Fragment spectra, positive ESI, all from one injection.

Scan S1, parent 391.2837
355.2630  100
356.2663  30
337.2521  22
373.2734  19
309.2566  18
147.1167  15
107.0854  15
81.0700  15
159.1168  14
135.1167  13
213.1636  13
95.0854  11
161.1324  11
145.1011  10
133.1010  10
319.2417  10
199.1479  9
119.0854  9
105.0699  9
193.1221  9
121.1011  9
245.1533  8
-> [M+H]+ of C24H38O4; probably 12-Ketolithocholic acid, CC(CCC(=O)O)C1CCC2C3CCC4CC(O)CCC4(C)C3CC(=O)C12C or a near isomer. Class: Steroids and steroid derivatives. Confidence 0.82. Elutes at 220 s.
Peak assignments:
373.2734 C24H37O3+ (loss of H2O)
355.2630 C24H35O2+ (loss of 2 H2O)
337.2521 C24H33O+ (loss of 3 H2O)
319.2417 C24H31+ (loss of H8O4)
309.2566 C23H33+ (loss of CH6O4)
245.1533 C16H21O2+
213.1636 C16H21+
199.1479 C15H19+
193.1221 C12H17O2+
161.1324 C12H17+
159.1168 C12H15+
147.1167 C11H15+
145.1011 C11H13+
135.1167 C10H15+
133.1010 C10H13+
121.1011 C9H13+
119.0854 C9H11+
107.0854 C8H11+
105.0699 C8H9+
95.0854 C7H11+
81.0700 C6H9+
Chance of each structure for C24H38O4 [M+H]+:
12-Ketolithocholic acid, CC(CCC(=O)O)C1CCC2C3CCC4CC(O)CCC4(C)C3CC(=O)C12C (29%)
CC(CCC(=O)O)C1CCC2C3CCC4CCCCC4(C)C3C(=O)C(O)C12C (7%)
3beta-Hydroxy-11-oxo-5beta-cholan-24-oic Acid, CC(CCC(=O)O)C1CCC2C3CCC4CC(O)CCC4(C)C3C(=O)CC12C (4%)
3a,7k-chenodeoxy-cholic-acid, CC(CCC(=O)O)C1CCC2C3C(=O)CC4CC(O)CCC4(C)C3CCC12C (4%)
7beta-Hydroxy-12-oxo-5beta-cholan-24-oic Acid, CC(CCC(=O)O)C1CCC2C3C(O)CC4CCCCC4(C)C3CC(=O)C12C (4%)
other (52%)

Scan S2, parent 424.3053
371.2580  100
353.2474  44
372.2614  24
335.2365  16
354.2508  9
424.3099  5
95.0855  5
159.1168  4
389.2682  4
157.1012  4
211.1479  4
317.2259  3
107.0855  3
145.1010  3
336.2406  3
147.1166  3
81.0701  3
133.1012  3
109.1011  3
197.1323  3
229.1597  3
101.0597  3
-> [M+NH4]+ of C24H38O5; probably 3-Dehydrocholic acid, CC(CCC(=O)O)C1CCC2C3C(O)CC4CC(=O)CCC4(C)C3CC(O)C12C or a near isomer. Class: Steroids and steroid derivatives. Confidence 0.88. Elutes at 217 s.
Peak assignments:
424.3099 C24H42NO5+ (precursor)
389.2682 C24H37O4+ (loss of H2O + NH3)
371.2580 C24H35O3+ (loss of 2 H2O + NH3)
353.2474 C24H33O2+ (loss of H9NO3)
335.2365 C24H31O+ (loss of H11NO4)
159.1168 C12H15+
95.0855 C7H11+
Chance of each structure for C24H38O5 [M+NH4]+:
3-Dehydrocholic acid, CC(CCC(=O)O)C1CCC2C3C(O)CC4CC(=O)CCC4(C)C3CC(O)C12C (39%)
other (61%)

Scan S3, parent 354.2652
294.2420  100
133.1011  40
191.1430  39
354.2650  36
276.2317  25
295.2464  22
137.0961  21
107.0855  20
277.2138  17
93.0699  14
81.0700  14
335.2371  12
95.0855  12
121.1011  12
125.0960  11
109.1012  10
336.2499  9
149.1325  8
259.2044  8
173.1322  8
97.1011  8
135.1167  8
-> Ion formula probably C20H36NO4+. Confidence 0.68. Elutes at 217 s.
Peak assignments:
354.2650 C20H36NO4+ (precursor)
294.2420 C18H32NO2+ (loss of C2H4O2)
276.2317 C18H30NO+ (loss of C2H6O3)
259.2044 C18H27O+ (loss of C2H9NO3)
191.1430 C13H19O+
173.1322 C13H17+
149.1325 C11H17+
137.0961 C9H13O+
135.1167 C10H15+
133.1011 C10H13+
125.0960 C8H13O+
121.1011 C9H13+
109.1012 C8H13+
107.0855 C8H11+
97.1011 C7H13+
95.0855 C7H11+
93.0699 C7H9+
81.0700 C6H9+

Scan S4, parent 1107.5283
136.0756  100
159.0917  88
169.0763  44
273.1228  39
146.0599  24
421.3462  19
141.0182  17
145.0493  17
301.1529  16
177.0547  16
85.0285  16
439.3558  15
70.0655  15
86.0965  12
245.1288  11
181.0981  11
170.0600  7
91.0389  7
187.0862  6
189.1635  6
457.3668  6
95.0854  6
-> Low-mass fragments fit 159.0917 C10H11N2+, 95.0854 C7H11+, 91.0389 C3H7O3+, 86.0965 C5H12N+, 85.0285 C4H5O2+, 70.0655 C4H8N+. Often a marker: 159.0917 (tryptophan immonium), 70.0655 (proline immonium); isomers are possible. No formula scored well. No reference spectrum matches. Elutes at 217 s.

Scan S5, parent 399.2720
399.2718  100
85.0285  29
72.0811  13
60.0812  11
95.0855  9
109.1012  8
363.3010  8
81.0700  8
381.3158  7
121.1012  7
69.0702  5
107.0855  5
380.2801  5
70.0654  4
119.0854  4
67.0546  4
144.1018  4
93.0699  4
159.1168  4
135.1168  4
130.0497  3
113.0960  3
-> Low-mass fragments fit 159.1168 C12H15+, 135.1168 C10H15+, 130.0497 C5H8NO3+, 121.1012 C9H13+, 119.0854 C9H11+, 109.1012 C8H13+, 107.0855 C8H11+, 95.0855 C7H11+, 93.0699 C7H9+, 85.0285 C4H5O2+, 81.0700 C6H9+, 72.0811 C4H10N+, 70.0654 C4H8N+, 69.0702 C5H9+, 67.0546 C5H7+, 60.0812 C3H10N+. Often a marker: 85.0285 (the acylcarnitine marker), 70.0654 (proline immonium); isomers are possible. No formula scored well. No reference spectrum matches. Elutes at 210 s.

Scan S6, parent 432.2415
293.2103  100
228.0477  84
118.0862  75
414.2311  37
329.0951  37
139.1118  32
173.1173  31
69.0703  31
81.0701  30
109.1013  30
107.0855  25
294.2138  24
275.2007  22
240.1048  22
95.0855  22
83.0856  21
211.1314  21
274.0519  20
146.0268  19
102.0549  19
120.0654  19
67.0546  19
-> Ion formula probably C21H38NO6S+. A better scan would help confirm this. Confidence 0.69. Elutes at 209 s.
Peak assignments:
414.2311 C21H36NO5S+ (loss of H2O)
293.2103 C18H29O3+
275.2007 C18H27O2+
274.0519 C11H14O6S+•
240.1048 C12H18NO2S+
228.0477 C13H10NOS+
173.1173 C9H17O3+
146.0268 C5H8NO2S+
139.1118 C9H15O+
120.0654 C4H10NO3+
118.0862 C5H12NO2+
109.1013 C8H13+
107.0855 C8H11+
102.0549 C4H8NO2+
95.0855 C7H11+
83.0856 C6H11+
81.0701 C6H9+
69.0703 C5H9+
67.0546 C5H7+

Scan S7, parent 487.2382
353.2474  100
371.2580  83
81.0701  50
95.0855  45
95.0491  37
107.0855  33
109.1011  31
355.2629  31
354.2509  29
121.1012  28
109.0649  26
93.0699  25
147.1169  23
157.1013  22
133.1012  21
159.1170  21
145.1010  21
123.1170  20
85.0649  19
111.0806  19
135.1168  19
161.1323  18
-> Ion formula probably C24H39O8S+. A better scan would help confirm this. Confidence 0.54. Elutes at 219 s.
Peak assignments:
161.1323 C12H17+
159.1170 C12H15+
157.1013 C12H13+
147.1169 C11H15+
145.1010 C11H13+
135.1168 C10H15+
133.1012 C10H13+
123.1170 C9H15+
121.1012 C9H13+
111.0806 C7H11O+
109.1011 C8H13+
109.0649 C7H9O+
107.0855 C8H11+
95.0855 C7H11+
95.0491 C6H7O+
93.0699 C7H9+
85.0649 C5H9O+
81.0701 C6H9+

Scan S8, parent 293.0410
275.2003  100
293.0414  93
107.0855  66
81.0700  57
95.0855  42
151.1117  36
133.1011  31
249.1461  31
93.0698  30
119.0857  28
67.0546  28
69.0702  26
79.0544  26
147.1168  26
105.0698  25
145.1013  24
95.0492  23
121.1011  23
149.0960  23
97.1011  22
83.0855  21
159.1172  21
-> Low-mass fragments fit 107.0855 C8H11+, 105.0698 C8H9+, 97.1011 C7H13+, 95.0855 C7H11+, 95.0492 C6H7O+, 93.0698 C7H9+, 83.0855 C6H11+, 81.0700 C6H9+, 79.0544 C6H7+, 69.0702 C5H9+, 67.0546 C5H7+. No formula scored well. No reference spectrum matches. Elutes at 214 s.

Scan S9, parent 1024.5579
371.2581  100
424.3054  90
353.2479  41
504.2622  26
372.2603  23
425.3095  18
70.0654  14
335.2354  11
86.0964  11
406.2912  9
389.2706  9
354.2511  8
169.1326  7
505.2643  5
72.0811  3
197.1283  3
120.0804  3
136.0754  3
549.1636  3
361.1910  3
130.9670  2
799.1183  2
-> Low-mass fragments fit 86.0964 C5H12N+, 70.0654 C4H8N+. No formula scored well. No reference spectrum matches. Elutes at 218 s.

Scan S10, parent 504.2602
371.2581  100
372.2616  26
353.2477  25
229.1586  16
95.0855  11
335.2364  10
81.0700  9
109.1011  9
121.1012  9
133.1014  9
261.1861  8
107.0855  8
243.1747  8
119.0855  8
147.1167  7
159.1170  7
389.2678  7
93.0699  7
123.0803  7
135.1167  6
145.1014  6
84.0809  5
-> Ion formula C24H42NO8S+; adduct and structure open. Elutes at 211 s.

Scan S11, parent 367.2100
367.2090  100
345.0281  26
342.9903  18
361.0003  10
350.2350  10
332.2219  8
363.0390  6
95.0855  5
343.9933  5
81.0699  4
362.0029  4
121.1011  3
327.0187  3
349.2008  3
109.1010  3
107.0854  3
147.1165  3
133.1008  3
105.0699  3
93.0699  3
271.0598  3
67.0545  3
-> C18H32NaO6+; most likely C18H32O6 as [M+Na]+. No structure assigned. Elutes at 212 s.

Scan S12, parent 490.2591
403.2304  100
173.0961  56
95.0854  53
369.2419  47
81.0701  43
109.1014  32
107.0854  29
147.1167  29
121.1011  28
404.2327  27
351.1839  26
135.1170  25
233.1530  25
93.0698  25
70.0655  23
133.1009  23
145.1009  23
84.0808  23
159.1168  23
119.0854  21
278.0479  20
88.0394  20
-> Tentative formulas, best first: C30H36NO5+ (100% of fragment height). If C30H36NO5+: assigned ions: 369.2419 C24H33O3+, 233.1530 C15H21O2+, 173.0961 C12H13O+, 159.1168 C12H15+, 147.1167 C11H15+, 145.1009 C11H13+, 135.1170 C10H15+, 133.1009 C10H13+, 121.1011 C9H13+, 119.0854 C9H11+, 109.1014 C8H13+, 107.0854 C8H11+, 95.0854 C7H11+, 93.0698 C7H9+, 88.0394 C3H6NO2+, 84.0808 C5H10N+, 81.0701 C6H9+, 70.0655 C4H8N+. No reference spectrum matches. Elutes at 211 s.

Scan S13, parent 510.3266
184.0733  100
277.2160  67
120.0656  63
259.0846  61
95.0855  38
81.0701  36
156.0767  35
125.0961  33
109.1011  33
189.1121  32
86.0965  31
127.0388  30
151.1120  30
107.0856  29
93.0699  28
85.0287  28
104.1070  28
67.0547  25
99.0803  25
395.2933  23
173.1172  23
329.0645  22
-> Low-mass fragments fit 151.1120 C10H15O+, 120.0656 C4H10NO3+, 109.1011 C8H13+, 107.0856 C8H11+, 104.1070 C5H14NO+, 95.0855 C7H11+, 93.0699 C7H9+, 86.0965 C5H12N+, 85.0287 C4H5O2+, 81.0701 C6H9+, 67.0547 C5H7+. Often a marker: 104.1070 (choline); isomers are possible. No formula scored well. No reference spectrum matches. Elutes at 212 s.

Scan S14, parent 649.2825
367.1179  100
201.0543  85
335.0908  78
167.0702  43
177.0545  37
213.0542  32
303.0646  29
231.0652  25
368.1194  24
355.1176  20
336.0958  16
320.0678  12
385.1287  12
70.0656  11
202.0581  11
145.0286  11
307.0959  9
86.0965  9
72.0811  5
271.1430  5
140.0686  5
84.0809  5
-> Low-mass fragments fit 86.0965 C5H12N+, 72.0811 C4H10N+, 70.0656 C4H8N+. No formula scored well. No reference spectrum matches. Elutes at 210 s.

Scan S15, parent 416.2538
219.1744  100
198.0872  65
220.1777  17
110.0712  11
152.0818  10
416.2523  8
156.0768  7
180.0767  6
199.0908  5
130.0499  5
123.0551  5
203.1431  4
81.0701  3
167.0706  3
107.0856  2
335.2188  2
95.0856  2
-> C23H34N3O4+; most likely C23H33N3O4 as [M+H]+. No structure assigned. Confidence 0.80. Elutes at 216 s.
Peak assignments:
416.2523 C23H34N3O4+ (precursor)
219.1744 C15H23O+
198.0872 C8H12N3O3+
180.0767 C8H10N3O2+
156.0768 C6H10N3O2+
152.0818 C7H10N3O+
130.0499 C5H8NO3+
123.0551 C6H7N2O+
110.0712 C5H8N3+
Chance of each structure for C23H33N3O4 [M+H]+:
CC(=O)NC(Cc1cncn1Cc1cc(C(C)(C)C)c(O)c(C(C)(C)C)c1)C(=O)O (in silico) (11%)
CC(=O)NC(Cc1cn(Cc2cc(C(C)(C)C)c(O)c(C(C)(C)C)c2)cn1)C(=O)O (in silico) (4%)
other (85%)

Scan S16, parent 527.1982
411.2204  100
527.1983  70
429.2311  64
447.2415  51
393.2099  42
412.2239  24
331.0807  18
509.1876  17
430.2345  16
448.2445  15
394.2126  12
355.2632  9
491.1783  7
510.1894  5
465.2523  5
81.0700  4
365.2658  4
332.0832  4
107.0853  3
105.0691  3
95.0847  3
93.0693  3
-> Precursor loses H2O to 509.1876, SO3 to 447.2415. No formula scored well. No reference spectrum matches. Elutes at 221 s.

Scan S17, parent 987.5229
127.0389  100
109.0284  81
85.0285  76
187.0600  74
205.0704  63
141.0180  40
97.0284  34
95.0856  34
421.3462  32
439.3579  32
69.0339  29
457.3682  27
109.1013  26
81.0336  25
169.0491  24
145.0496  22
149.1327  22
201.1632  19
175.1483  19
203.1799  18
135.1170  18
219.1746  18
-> Low-mass fragments fit 149.1327 C11H17+, 135.1170 C10H15+, 109.1013 C8H13+, 95.0856 C7H11+, 85.0285 C4H5O2+, 81.0336 C5H5O+, 69.0339 C4H5O+. No formula scored well. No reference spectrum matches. Elutes at 210 s.

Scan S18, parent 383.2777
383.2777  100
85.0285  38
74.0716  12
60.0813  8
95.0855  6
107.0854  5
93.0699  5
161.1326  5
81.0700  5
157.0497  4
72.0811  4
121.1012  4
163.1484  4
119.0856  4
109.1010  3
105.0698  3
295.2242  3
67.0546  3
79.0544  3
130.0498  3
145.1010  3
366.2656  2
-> Ion formula probably C22H39O5+. A better scan would help confirm this. Confidence 0.80. Elutes at 214 s.
Peak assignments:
383.2777 C22H39O5+ (precursor)
163.1484 C12H19+
161.1326 C12H17+
157.0497 C7H9O4+
145.1010 C11H13+
121.1012 C9H13+
119.0856 C9H11+
109.1010 C8H13+
107.0854 C8H11+
105.0698 C8H9+
95.0855 C7H11+
93.0699 C7H9+
85.0285 C4H5O2+
81.0700 C6H9+
79.0544 C6H7+
67.0546 C5H7+

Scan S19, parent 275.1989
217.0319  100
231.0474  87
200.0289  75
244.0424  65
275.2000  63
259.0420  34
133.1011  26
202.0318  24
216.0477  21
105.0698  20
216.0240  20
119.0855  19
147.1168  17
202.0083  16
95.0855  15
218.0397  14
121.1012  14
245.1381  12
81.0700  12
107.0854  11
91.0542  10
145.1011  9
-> Ion formula C18H27O2+; adduct and structure open. Some main peaks are unassigned, so the spectrum may be mixed. Elutes at 216 s.

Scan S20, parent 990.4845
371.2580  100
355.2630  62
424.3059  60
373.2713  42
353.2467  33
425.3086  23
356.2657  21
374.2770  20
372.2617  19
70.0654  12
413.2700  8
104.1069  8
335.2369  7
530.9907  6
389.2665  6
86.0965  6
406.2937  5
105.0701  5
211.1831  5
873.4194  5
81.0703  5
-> Ion formula probably C48H80NO16S2+. Class: Steroids and steroid derivatives. This ion alone may not settle the call. Confidence 0.87. Elutes at 219 s.
Peak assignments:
406.2937 C24H40NO4+
389.2665 C24H37O4+
371.2580 C24H35O3+
355.2630 C24H35O2+
353.2467 C24H33O2+
335.2369 C24H31O+
105.0701 C8H9+
104.1069 C5H14NO+
86.0965 C5H12N+
81.0703 C6H9+
70.0654 C4H8N+

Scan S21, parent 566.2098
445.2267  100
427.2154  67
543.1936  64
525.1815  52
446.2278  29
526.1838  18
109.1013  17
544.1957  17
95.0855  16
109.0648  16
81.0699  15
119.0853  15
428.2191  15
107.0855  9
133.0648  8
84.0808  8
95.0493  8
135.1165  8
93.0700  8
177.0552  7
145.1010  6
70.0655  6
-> Ion formula probably C31H33O10+. The selected precursor is its M+1 isotope peak. Elutes at 218 s.

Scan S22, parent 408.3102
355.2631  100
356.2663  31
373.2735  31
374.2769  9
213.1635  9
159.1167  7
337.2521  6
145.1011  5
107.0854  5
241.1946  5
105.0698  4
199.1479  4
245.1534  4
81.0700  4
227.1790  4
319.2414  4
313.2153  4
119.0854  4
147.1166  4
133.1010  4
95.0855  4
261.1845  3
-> [M+NH4]+ of C24H38O4; a weak lead is 7alpha-hydroxy-3-oxo-5beta-cholan-24-oate, CC(CCC(=O)O)C1CCC2C3C(O)CC4CC(=O)CCC4(C)C3CCC12C or something close to it. Class: Steroids and steroid derivatives. Confidence 0.69. Elutes at 220 s.
Peak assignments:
373.2735 C24H37O3+ (loss of H2O + NH3)
355.2631 C24H35O2+ (loss of 2 H2O + NH3)
337.2521 C24H33O+ (loss of H9NO3)
213.1635 C16H21+
199.1479 C15H19+
159.1167 C12H15+
145.1011 C11H13+
107.0854 C8H11+
105.0698 C8H9+
81.0700 C6H9+
Chance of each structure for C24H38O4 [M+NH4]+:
Apocholic acid, CC(CCC(=O)O)C1CCC2=C3CCC4CC(O)CCC4(C)C3CC(O)C21C (30%)
7alpha-hydroxy-3-oxo-5beta-cholan-24-oate, CC(CCC(=O)O)C1CCC2C3C(O)CC4CC(=O)CCC4(C)C3CCC12C (12%)
other (58%)

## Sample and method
Organism or sample type: Mus musculus
MS platform: Q Exactive
Preparation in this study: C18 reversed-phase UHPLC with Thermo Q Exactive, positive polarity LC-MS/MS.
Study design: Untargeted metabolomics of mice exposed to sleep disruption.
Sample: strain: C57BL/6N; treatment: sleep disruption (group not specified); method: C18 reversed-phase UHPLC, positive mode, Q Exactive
Project: ONR MouseStudy
Tags: Sleep disruption
MassIVE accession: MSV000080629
